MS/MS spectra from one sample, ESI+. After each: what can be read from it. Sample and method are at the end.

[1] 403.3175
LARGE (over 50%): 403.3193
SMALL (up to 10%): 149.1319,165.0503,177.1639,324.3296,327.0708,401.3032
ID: Ion formula probably C24H44NaO3+. Another ion of the same compound would help confirm this. Retention time: 5.8 min.

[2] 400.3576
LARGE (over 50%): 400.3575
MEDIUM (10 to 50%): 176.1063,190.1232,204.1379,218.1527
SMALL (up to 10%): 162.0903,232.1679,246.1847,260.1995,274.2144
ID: Not annotated. Retention time: 6.1 min.

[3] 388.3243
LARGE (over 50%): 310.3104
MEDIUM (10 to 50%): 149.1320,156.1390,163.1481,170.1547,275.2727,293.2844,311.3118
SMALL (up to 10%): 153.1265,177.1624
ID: Candidate ion formulas, none certain: C22H46NO2S+ (score 0.15, explains 57%). Small ions: 163.1481 C12H19+. Retention time: 5.1 min.

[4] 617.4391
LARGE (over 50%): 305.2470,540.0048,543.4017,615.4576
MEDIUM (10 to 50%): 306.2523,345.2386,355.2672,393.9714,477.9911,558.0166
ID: Ion formula probably C35H62NaO7+. Retention time: 6.1 min.

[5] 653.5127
LARGE (over 50%): 345.2393 [C20H34NaO3+],653.5120 [precursor]
MEDIUM (10 to 50%): 346.2436,650.5019,651.5176
SMALL (up to 10%): 339.2151,350.3485,355.2555,650.4561,651.4450
ID: Ion formula probably C40H70NaO5+. Retention time: 7.4 min.

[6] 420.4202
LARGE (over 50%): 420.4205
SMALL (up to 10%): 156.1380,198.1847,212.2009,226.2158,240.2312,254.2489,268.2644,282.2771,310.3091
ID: Candidate ion formulas, none certain: C28H54NO+ (score 0.40, explains 54%). Small ions: 156.1380 C9H18NO+. Retention time: 6.9 min.

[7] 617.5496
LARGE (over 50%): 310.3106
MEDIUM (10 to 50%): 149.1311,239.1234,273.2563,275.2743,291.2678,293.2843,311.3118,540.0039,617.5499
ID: Ion formula probably C40H73O4+. Much of the strong signal is not assigned to this ion. Retention time: 4.9 min.

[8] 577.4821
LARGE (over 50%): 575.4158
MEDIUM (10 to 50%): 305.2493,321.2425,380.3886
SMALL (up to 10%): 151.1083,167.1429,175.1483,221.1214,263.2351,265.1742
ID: Ion formula probably C34H66NaO5+. Another ion of the same compound would help confirm this. Much of the strong signal is not assigned to this ion. Retention time: 6.6 min.

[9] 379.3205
LARGE (over 50%): 207.1740 [C14H23O+],305.2474 [C20H33O2+]
MEDIUM (10 to 50%): 147.1158 [C11H15+],149.1325,151.1101,153.1256,173.1311,277.2510 [C19H33O+],287.2372,306.2512
ID: C24H43O3+; most likely C24H42O3 as [M+H]+. No structure assigned. Retention time: 6.4 min.

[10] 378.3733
LARGE (over 50%): 378.3737 [precursor]
MEDIUM (10 to 50%): 156.1372 [C9H18NO+],338.3413 [C22H44NO+]
SMALL (up to 10%): 170.1536 [C10H20NO+],184.1684 [C11H22NO+],198.1852 [C12H24NO+],212.2001 [C13H26NO+],254.2484 [C16H32NO+],320.3307 [C22H42N+],339.3448
ID: C25H48NO+; most likely C25H47NO as [M+H]+. No structure assigned. Retention time: 6.5 min.
Ranked candidates for C25H47NO [M+H]+: N-heptyloctadeca-9,12-dienamide, CCCCCC=CCC=CCCCCCCCC(=O)NCCCCCCC, p=45% | amylamine-C20:2, CCCCCC=CCC=CCCCCCCCCCC(=O)NCCCCC, p=11% | none of these, p=44%

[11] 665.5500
LARGE (over 50%): 355.2634 [C24H35O2+]
MEDIUM (10 to 50%): 223.1295,345.2409 [C22H33O3+],356.2652,527.3713,663.4662
SMALL (up to 10%): 245.1515,247.1693 [C16H23O2+],305.2478 [C20H33O2+],528.3771
ID: Ion formula probably C44H73O4+. Retention time: 6.9 min.

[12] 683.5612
LARGE (over 50%): 355.2634 [C24H35O2+],681.5259
MEDIUM (10 to 50%): 356.2655
SMALL (up to 10%): 213.1631 [C16H21+],245.1534 [C16H21O2+],261.1860,305.2493,319.2408 [C24H31+],345.2396,369.2779 [C25H37O2+]
ID: Ion formula probably C44H75O5+. Another ion of the same compound would help confirm this. Retention time: 6.9 min.

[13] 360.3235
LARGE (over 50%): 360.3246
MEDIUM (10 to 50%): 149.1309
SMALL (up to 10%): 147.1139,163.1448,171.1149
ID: Ion formula C22H43NNaO+; adduct and structure open. Another ion of the same compound would help confirm this. Retention time: 5.9 min.

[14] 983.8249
LARGE (over 50%): 503.4056 [C30H56NaO4+]
MEDIUM (10 to 50%): 291.2325 [C19H31O2+],504.4109
SMALL (up to 10%): 275.2339 [C17H32NaO+],505.4136
ID: Ion formula probably C60H112NaO8+. Another ion of the same compound would help confirm this. Retention time: 7.1 min.

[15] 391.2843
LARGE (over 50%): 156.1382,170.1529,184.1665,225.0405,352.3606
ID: Ion formula probably C24H39O4+. Another ion of the same compound would help confirm this. Much of the strong signal is not assigned to this ion. Retention time: 6.9 min.

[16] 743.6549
LARGE (over 50%): 415.3572 [C28H47O2+]
MEDIUM (10 to 50%): 149.1318,163.1474 [C12H19+],177.1624,251.2007 [C16H27O2+],323.2723 [C24H35+],338.3412,341.2843 [C24H37O+],359.2943 [C24H39O2+],416.3599
ID: Ion formula probably C48H87O5+. Retention time: 5.6 min.

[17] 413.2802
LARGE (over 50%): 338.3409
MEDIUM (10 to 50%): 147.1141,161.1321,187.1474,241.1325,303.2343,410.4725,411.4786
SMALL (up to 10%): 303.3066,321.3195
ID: Small ions: 161.1321 C12H17+. Retention time: 5.8 min.

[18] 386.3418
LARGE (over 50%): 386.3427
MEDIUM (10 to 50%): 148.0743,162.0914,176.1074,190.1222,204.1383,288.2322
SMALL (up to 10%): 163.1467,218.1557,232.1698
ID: Candidate ion formulas, none certain: C26H44NO+ (score 0.75, explains 66%). Top candidate: [M+H]+ of C26H43NO. Assuming C26H44NO+: fragments: 288.2322 C19H30NO+, 232.1698 C15H22NO+, 204.1383 C13H18NO+, 190.1222 C12H16NO+, 176.1074 C11H14NO+, 162.0914 C10H12NO+. Retention time: 6.0 min.

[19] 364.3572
LARGE (over 50%): 364.3579 [precursor]
MEDIUM (10 to 50%): 284.2948 [C18H38NO+]
SMALL (up to 10%): 154.1226 [C9H16NO+],156.1373 [C9H18NO+],168.1372 [C10H18NO+],182.1551,196.1723,210.1844 [C13H24NO+],285.2996,308.2942 [C20H38NO+]
ID: Ion formula probably C24H46NO+. Retention time: 6.2 min.

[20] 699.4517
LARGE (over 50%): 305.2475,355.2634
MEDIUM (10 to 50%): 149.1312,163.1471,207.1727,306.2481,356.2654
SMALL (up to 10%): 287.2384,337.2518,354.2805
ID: Small ions: 163.1471 C12H19+. Retention time: 6.8 min.

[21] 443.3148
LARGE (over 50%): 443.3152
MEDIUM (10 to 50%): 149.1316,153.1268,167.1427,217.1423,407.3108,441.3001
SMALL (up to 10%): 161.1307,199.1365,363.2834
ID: Small ions: 167.1427 C11H19O+. Retention time: 4.6 min.

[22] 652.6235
LARGE (over 50%): 265.2522 [C18H33O+],283.2625 [C18H35O2+]
MEDIUM (10 to 50%): 149.1318,167.1425 [C11H19O+],247.2419 [C18H31+],266.2560,284.2662,299.2573 [C18H35O3+],310.3098 [C20H40NO+],325.3095 [C21H41O2+]
ID: Ion formula probably C41H82NO4+. Class: Fatty Acyls. Retention time: 5.1 min.

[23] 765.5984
LARGE (over 50%): 455.3109 [C27H44NaO4+],765.5996 [precursor]
MEDIUM (10 to 50%): 456.3148,473.3237
SMALL (up to 10%): 398.3138,457.3150
ID: Ion formula probably C47H82NaO6+. Another ion of the same compound would help confirm this. Retention time: 7.9 min.

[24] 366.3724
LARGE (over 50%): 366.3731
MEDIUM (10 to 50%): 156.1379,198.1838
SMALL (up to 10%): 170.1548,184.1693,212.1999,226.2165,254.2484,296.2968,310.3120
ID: Ion formula C24H48NO+; adduct and structure open. A better scan would help confirm this. Retention time: 6.0 min.

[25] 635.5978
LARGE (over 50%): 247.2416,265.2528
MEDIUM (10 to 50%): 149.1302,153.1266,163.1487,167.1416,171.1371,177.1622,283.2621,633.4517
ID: Candidate ion formulas, none certain: C41H79O4+ (score 0.69, explains 46%). Top candidate: [M+H]+ of C41H78O4. Assuming C41H79O4+: fragments: 283.2621 C18H35O2+, 265.2528 C18H33O+, 247.2416 C18H31+, 171.1371 C10H19O2+, 163.1487 C12H19+, 153.1266 C10H17O+. Retention time: 7.6 min.

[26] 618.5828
LARGE (over 50%): 308.2939 [C20H38NO+],615.5327,616.5323
MEDIUM (10 to 50%): 170.1546 [C10H20NO+],328.3202 [C20H42NO2+]
ID: Ion formula probably C40H76NO3+. Retention time: 8.9 min.

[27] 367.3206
LARGE (over 50%): 153.1268 [C10H17O+],307.2630 [C20H35O2+]
MEDIUM (10 to 50%): 149.1321,163.1094,163.1479 [C12H19+],167.1425 [C11H19O+],181.1576 [C12H21O+],279.2679 [C19H35O+],289.2513 [C20H33O+],308.2660
ID: Ion formula probably C23H43O3+. Retention time: 5.5 min.

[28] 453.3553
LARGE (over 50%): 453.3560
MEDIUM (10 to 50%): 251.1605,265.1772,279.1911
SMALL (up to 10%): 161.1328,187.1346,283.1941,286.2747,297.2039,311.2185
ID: Small ions: 161.1328 C12H17+. Retention time: 6.0 min.

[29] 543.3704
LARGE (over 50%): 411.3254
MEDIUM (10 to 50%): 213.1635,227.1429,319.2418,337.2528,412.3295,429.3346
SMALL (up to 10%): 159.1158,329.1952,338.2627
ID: Neutral losses: C5H8O4 to 411.3254. Small ions: 159.1158 C12H15+. Retention time: 2.4 min.

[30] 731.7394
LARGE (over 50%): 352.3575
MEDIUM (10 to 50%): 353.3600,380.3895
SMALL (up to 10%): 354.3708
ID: Candidate ion formulas, none certain: C48H95N2O2+ (score 0.55, explains 67%). Top candidate: [M+H]+ of C48H94N2O2. Assuming C48H95N2O2+: main product ions: 380.3895 C25H50NO+, 354.3708 C23H48NO+, 352.3575 C23H46NO+. Retention time: 6.2 min.

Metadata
Instrument: maXis
This injection: material: synthetic acyl ester mixture with fatty acid C20:1; method: LC-MS/MS, maXis Q-ToF, positive mode; run type: standard
Title: Synthetic mixtures of acyl esters
